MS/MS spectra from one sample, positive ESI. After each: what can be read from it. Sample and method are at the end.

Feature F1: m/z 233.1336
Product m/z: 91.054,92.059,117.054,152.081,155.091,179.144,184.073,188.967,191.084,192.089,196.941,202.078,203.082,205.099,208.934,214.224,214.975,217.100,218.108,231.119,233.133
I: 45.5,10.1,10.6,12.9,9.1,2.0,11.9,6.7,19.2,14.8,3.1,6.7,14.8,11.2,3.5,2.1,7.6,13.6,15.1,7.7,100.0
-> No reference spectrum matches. Ranked ion formulas (unconfirmed): C18H17+, score 0.82. Assuming C18H17+: main product ions: 217.100 C17H13+, 205.099 C16H13+, 191.084 C15H11+, 91.054 C7H7+. Retention time: 4.0 min.

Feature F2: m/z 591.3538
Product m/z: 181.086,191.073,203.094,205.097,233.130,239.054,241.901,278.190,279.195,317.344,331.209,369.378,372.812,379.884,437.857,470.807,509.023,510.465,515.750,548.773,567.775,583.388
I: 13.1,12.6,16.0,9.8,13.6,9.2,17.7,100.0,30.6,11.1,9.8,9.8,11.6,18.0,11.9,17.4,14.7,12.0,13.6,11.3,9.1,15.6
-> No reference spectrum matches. Ranked ion formulas (unconfirmed): C33H51O9+, score 0.17. Retention time: 4.1 min.

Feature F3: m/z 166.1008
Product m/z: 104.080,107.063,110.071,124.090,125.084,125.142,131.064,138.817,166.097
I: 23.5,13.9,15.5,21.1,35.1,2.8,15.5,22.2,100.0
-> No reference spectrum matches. No formula scored well. Neutral losses: H2O + NH3 to 131.064, C2H2O to 124.090. Retention time: 8.9 min.

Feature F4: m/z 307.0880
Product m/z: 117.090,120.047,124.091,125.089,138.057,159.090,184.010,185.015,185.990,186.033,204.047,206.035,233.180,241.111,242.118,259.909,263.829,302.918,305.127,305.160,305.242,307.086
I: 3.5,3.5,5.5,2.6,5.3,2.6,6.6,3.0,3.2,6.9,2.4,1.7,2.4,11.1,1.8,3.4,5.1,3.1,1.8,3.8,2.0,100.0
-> Best ion formula, uncertain: C13H15N4O3S+. Retention time: 2.4 min.

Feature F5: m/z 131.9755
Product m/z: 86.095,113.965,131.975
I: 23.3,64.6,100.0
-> Best ion formula, uncertain: C3H2NO3S+. Retention time: 4.1 min.
Peak formulas, by exact mass: 113.965 = C3NO2S+ (H2O lost); 131.975 = precursor

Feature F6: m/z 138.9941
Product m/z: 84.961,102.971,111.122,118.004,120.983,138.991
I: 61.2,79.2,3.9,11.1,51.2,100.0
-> Probably not a sample metabolite as such: calcium adduct ion, CaCH7O5+. Retention time: 3.8 min.

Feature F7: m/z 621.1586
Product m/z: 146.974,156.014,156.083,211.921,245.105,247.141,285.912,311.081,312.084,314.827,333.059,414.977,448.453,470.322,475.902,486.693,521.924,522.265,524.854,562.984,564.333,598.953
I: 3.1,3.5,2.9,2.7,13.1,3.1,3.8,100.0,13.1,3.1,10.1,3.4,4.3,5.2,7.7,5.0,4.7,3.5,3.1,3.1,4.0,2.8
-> Best ion formula, uncertain: C24H29N8O8S2+. This ion alone may not settle the call. Retention time: 3.5 min.

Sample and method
Instrument: maXis
Method: C18 reverse phase, ESI positive, maXis
Run type: pooled QC
Title: Shiseido skin samples
